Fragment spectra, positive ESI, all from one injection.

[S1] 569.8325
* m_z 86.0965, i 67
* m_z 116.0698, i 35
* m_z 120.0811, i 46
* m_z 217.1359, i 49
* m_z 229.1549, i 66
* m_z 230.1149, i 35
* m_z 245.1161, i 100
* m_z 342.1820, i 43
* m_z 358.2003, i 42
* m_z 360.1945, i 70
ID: Low-mass fragments fit 120.0811 C8H10N+, 116.0698 C5H10NO2+, 86.0965 C5H12N+. Possible markers: 120.0811 (phenylalanine immonium), 86.0965 (leucine or isoleucine immonium). Eluted at 2.8 min.

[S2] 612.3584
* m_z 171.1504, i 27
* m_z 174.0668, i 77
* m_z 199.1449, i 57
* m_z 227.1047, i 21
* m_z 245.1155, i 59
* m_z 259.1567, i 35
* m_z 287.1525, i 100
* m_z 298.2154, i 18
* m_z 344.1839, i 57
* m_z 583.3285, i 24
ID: Low-mass fragments fit 171.1504 C9H19N2O+. Eluted at 2.8 min.

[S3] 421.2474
* m_z 151.1234, i 40, label C9H15N2+
* m_z 152.1272, i 4
* m_z 179.1186, i 10, label C10H15N2O+
* m_z 207.1139, i 100, label C11H15N2O2+
* m_z 208.1168, i 11
* m_z 215.1406, i 76
* m_z 216.1420, i 7
ID: Likely formula C21H32N4O5 ([M+H]+, ion C21H33N4O5+). Likely class: Carboxylic acids and derivatives. Eluted at 2.9 min.

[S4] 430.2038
* m_z 174.0583, i 22, label C7H12NO2S+
* m_z 202.0555, i 13
* m_z 228.1067, i 4
* m_z 229.1559, i 100
* m_z 230.1586, i 9
* m_z 299.1074, i 22
* m_z 299.1765, i 9
* m_z 327.1718, i 5
* m_z 382.2038, i 4
* m_z 430.2077, i 8
ID: Likely formula C19H31N3O6S ([M+H]+, ion C19H32N3O6S+). Likely class: Carboxylic acids and derivatives. Eluted at 2.9 min.

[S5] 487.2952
* m_z 105.0702, i 12, label C8H9+
* m_z 132.0808, i 52, label C9H10N+
* m_z 188.1450, i 50
* m_z 215.1408, i 100
* m_z 216.1440, i 12
* m_z 229.1371, i 17
* m_z 245.1664, i 22, label C15H21N2O+
* m_z 273.1621, i 39
* m_z 374.2091, i 45
* m_z 487.2957, i 50, label precursor
ID: Likely formula C26H38N4O5 ([M+H]+, ion C26H39N4O5+). Eluted at 2.9 min.

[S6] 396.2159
* m_z 154.0867, i 9, label C8H12NO2+
* m_z 154.1228, i 23, label C9H16NO+
* m_z 194.1190, i 36, label C11H16NO2+
* m_z 223.1449, i 100, label C12H19N2O2+ (C7H11NO4 lost)
* m_z 224.1509, i 13
* m_z 251.1399, i 17
* m_z 269.1520, i 28, label C18H21O2+ (CH9N3O4 lost)
* m_z 279.1361, i 52
* m_z 350.2104, i 11
* m_z 396.2154, i 23, label precursor
ID: Likely formula C19H29N3O6 ([M+H]+, ion C19H30N3O6+). Likely class: Carboxylic acids and derivatives. Eluted at 3.0 min.

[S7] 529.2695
* m_z 130.0662, i 36, label C9H8N+
* m_z 155.0816, i 7, label C7H11N2O2+
* m_z 227.1195, i 68, label C14H15N2O+
* m_z 228.1212, i 6
* m_z 229.1556, i 51, label C11H21N2O3+
* m_z 255.1146, i 100
* m_z 256.1158, i 10
* m_z 283.1094, i 39
* m_z 284.1110, i 9
* m_z 380.1594, i 16, label C21H22N3O4+ (C6H15NO3 lost)
ID: Tentative composition C27H37N4O7+. This ion alone may not settle the call. Eluted at 3.0 min.

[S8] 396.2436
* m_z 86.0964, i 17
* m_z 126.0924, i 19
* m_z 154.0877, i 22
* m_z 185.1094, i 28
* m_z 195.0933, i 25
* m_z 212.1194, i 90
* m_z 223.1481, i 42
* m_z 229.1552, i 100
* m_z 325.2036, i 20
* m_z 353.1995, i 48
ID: Low-mass fragments fit 126.0924 C7H12NO+, 86.0964 C5H12N+. Possible markers: 86.0964 (leucine or isoleucine immonium). Eluted at 3.0 min.

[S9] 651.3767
* m_z 130.0497, i 5, label C5H8NO3+
* m_z 147.0751, i 8, label C5H11N2O3+
* m_z 215.1402, i 6, label C10H19N2O3+
* m_z 229.1585, i 5, label C16H21O+
* m_z 244.1310, i 100
* m_z 245.1317, i 12
* m_z 309.1818, i 17
* m_z 310.1849, i 7
* m_z 408.2546, i 7
* m_z 440.2548, i 5
ID: Likely formula C31H50N6O9 ([M+H]+, ion C31H51N6O9+). Eluted at 3.0 min.

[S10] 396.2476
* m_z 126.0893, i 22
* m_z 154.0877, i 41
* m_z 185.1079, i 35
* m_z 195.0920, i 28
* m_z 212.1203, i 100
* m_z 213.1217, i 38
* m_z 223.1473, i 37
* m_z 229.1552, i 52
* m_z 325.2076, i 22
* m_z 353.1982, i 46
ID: Unassigned. Eluted at 3.0 min.

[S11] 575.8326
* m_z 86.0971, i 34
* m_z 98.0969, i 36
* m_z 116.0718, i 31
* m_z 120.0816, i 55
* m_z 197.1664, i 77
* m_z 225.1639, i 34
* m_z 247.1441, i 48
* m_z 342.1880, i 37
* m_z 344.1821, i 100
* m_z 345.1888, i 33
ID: Low-mass fragments fit 116.0718 C5H10NO2+, 98.0969 C6H12N+, 86.0971 C5H12N+. Possible markers: 86.0971 (leucine or isoleucine immonium). Eluted at 3.0 min.

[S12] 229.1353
* m_z 86.0955, i 11, label C5H12N+ (C9H5NO lost)
* m_z 108.0441, i 87, label C6H6NO+ (C8H11N lost)
* m_z 125.0698, i 14, label C6H9N2O+ (C8H8 lost)
* m_z 148.0772, i 55
* m_z 151.0822, i 9
* m_z 181.0949, i 28
* m_z 182.0847, i 10
* m_z 211.1092, i 11
* m_z 212.1029, i 8
* m_z 229.1343, i 100, label precursor
ID: Likely formula C14H16N2O ([M+H]+, ion C14H17N2O+). This scan alone may not settle the call. Eluted at 3.0 min.

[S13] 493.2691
* m_z 194.1189, i 100, label C11H16NO2+
* m_z 195.1241, i 14
* m_z 223.1454, i 57
* m_z 251.1392, i 11, label C13H19N2O3+
* m_z 269.1518, i 11
* m_z 279.1357, i 56, label C14H19N2O4+
* m_z 348.1945, i 16
* m_z 376.1883, i 21
* m_z 447.2630, i 10, label C23H35N4O5+ (CH2O2 lost)
* m_z 493.2721, i 11
ID: Likely formula C24H36N4O7 ([M+H]+, ion C24H37N4O7+). Eluted at 3.1 min.

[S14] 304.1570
* m_z 129.0684, i 9, label C10H9+ (C7H13NO4 lost)
* m_z 156.0813, i 8, label C11H10N+ (C6H12O4 lost)
* m_z 171.0685, i 9
* m_z 188.1425, i 20, label C13H18N+ (C4H4O4 lost)
* m_z 230.0829, i 100, label C13H12NO3+ (C4H10O lost)
* m_z 231.0862, i 9
* m_z 234.1495, i 18, label C14H20NO2+ (C3H2O2 lost)
* m_z 240.1432, i 8
* m_z 286.1431, i 38, label C17H20NO3+ (H2O lost)
* m_z 304.1560, i 33, label precursor
ID: Likely formula C17H21NO4 ([M+H]+, ion C17H22NO4+). Eluted at 3.1 min.

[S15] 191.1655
* m_z 77.0601, i 21, label C3H9O2+ (C7H14O lost)
* m_z 79.0640, i 8
* m_z 97.1018, i 7, label C7H13+ (C3H10O3 lost)
* m_z 98.1045, i 7
* m_z 99.0811, i 8, label C6H11O+ (C4H12O2 lost)
* m_z 115.1124, i 100, label C7H15O+ (C3H8O2 lost)
* m_z 117.0903, i 7, label C6H13O2+ (C4H10O lost)
* m_z 119.0857, i 10
* m_z 122.0855, i 6
* m_z 191.1686, i 12
ID: Likely formula C10H22O3 ([M+H]+, ion C10H23O3+). Likely class: Organooxygen compounds. This scan alone may not settle the call. Eluted at 3.1 min.
Possible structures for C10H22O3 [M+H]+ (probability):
- 1-(1-butoxypropan-2-yloxy)propan-2-ol, CCCCOCC(C)OCC(C)O 0.20
- something else 0.80

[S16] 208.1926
* m_z 86.0948, i 17
* m_z 115.1110, i 100, label C7H15O+ (C3H11NO2 lost)
* m_z 116.1149, i 30
* m_z 120.0894, i 13
* m_z 153.1073, i 15
* m_z 154.0752, i 16
* m_z 165.1171, i 12
* m_z 166.0866, i 10
* m_z 173.1520, i 13, label C10H21O2+ (H2O + NH3 lost)
* m_z 191.1654, i 87, label C10H23O3+ (NH3 lost)
ID: Likely formula C10H22O3 ([M+NH4]+, ion C10H26NO3+). Likely class: Organooxygen compounds. This scan alone may not settle the call. Eluted at 3.1 min.
Possible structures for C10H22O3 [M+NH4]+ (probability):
- 1-(1-butoxypropan-2-yloxy)propan-2-ol, CCCCOCC(C)OCC(C)O 0.11
- something else 0.89

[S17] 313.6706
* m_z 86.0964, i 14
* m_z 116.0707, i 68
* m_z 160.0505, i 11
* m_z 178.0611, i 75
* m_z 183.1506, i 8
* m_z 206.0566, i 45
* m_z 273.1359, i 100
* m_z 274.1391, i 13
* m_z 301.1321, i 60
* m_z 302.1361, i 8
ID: Low-mass fragments fit 86.0964 C5H12N+. Eluted at 3.1 min.

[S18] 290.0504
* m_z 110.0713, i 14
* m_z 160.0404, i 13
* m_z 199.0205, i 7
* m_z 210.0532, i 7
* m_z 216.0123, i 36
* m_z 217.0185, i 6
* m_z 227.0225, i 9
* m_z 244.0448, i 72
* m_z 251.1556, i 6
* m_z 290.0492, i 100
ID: Likely formula C14H11NO4S ([M+H]+, ion C14H12NO4S+). Eluted at 3.1 min.

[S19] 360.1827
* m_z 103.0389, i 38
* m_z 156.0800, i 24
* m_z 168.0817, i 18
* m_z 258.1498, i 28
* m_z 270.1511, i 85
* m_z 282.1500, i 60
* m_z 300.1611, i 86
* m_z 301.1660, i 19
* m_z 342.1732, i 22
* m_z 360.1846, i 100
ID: Mass differences fit H2O to 342.1732, C2H4O2 to 300.1611. Tentative formulas, best first: C17H30NO5S+ (score 0.34, explains 95%). Eluted at 3.2 min.

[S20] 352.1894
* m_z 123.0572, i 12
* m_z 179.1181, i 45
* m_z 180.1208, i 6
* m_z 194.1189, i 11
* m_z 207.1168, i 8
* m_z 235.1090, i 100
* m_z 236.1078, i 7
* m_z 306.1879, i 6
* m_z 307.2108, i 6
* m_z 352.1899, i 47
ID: Tentative formulas, best first: C14H30N3O5S+ (score 0.11, explains 83%). Eluted at 3.2 min.

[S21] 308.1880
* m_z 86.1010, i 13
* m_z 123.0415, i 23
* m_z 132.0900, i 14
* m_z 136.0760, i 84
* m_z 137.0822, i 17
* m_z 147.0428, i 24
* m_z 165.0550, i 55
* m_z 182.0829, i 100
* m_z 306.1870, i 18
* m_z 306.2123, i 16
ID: The ion is C17H26NO4+. Eluted at 3.2 min.

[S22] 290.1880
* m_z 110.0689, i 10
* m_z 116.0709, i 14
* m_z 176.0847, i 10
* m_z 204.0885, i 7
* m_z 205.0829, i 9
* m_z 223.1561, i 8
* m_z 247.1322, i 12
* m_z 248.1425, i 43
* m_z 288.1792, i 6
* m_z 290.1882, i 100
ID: Tentative composition C16H24N3O2+. This scan alone may not settle the call. Eluted at 3.3 min.

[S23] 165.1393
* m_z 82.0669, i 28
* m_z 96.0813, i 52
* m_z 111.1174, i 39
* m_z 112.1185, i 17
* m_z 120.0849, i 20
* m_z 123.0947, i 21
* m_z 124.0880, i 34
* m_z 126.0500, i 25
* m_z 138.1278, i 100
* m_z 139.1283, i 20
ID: Tentative composition C10H17N2+. Eluted at 3.3 min.

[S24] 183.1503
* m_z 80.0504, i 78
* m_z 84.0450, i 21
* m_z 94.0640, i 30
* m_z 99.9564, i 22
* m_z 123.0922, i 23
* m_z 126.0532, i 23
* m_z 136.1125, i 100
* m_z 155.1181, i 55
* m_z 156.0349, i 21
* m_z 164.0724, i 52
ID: Mass differences fit C2H4 to 155.1181. Low-mass fragments fit 136.1125 C9H14N+, 123.0922 C7H11N2+, 84.0450 C4H6NO+, 80.0504 C5H6N+. Possible markers: 84.0450 (glutamate or glutamine fragment). Tentative formulas, best first: C10H19N2O+ (score 0.21, explains 39%). Eluted at 3.3 min.

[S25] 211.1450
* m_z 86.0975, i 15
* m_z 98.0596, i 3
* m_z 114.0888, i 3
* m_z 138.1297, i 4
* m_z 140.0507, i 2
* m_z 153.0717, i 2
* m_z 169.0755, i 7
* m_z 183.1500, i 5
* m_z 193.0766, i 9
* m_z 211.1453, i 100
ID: The ion is C11H19N2O2+. This scan alone may not settle the call. Eluted at 3.3 min.

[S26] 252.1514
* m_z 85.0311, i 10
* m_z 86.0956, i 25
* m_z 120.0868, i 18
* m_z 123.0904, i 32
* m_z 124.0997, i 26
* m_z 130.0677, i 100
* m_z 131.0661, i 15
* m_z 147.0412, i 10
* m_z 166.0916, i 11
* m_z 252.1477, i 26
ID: The ion is C16H18N3+. This scan alone may not settle the call. Much of the strong signal is not assigned to this ion. Eluted at 3.4 min.

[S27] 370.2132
* m_z 86.0954, i 13, label C5H12N+
* m_z 178.0630, i 39, label C13H8N+ (C8H20N2O3 lost)
* m_z 183.1517, i 15
* m_z 206.0561, i 34, label C9H8N3O3+ (C12H20 lost)
* m_z 211.1433, i 8, label C11H19N2O2+ (C10H9NO lost)
* m_z 229.1561, i 65
* m_z 273.1373, i 100, label C19H17N2+ (C2H11NO3 lost)
* m_z 274.1412, i 13
* m_z 301.1313, i 82
* m_z 302.1335, i 20
ID: Tentative composition C21H28N3O3+. This ion alone may not settle the call. Eluted at 3.4 min.

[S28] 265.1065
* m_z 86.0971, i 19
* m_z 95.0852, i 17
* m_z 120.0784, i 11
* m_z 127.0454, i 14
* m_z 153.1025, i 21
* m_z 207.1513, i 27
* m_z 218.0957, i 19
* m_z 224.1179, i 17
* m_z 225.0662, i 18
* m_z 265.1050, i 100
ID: Low-mass fragments fit 86.0971 C5H12N+. Possible markers: 86.0971 (leucine or isoleucine immonium). Eluted at 3.4 min.

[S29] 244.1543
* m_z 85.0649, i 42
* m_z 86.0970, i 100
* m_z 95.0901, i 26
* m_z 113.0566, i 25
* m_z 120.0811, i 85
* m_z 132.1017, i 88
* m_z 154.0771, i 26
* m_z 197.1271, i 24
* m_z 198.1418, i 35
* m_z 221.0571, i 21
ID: Tentative composition C12H22NO4+. Eluted at 3.4 min.

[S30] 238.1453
* m_z 106.0777, i 3
* m_z 109.0641, i 5, label C7H9O+ (C6H11NO2 lost)
* m_z 119.0848, i 3
* m_z 136.1123, i 8, label C9H14N+ (C4H6O3 lost)
* m_z 137.0950, i 4, label C9H13O+ (C4H7NO2 lost)
* m_z 148.0759, i 15, label C9H10NO+ (C4H10O2 lost)
* m_z 178.0927, i 6
* m_z 178.1234, i 88, label C11H16NO+ (C2H4O2 lost)
* m_z 179.1213, i 6
* m_z 238.1457, i 100, label precursor
ID: Likely formula C13H19NO3 ([M+H]+, ion C13H20NO3+). Eluted at 3.4 min.

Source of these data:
Source given for the study: Escherichia coli
Acquired on: maXis 4G
Material: culture supernatant
Extract: solid-phase extraction, methanol eluate
Medium: tryptic soy broth
Study: AMG Bloom Attack
Accession: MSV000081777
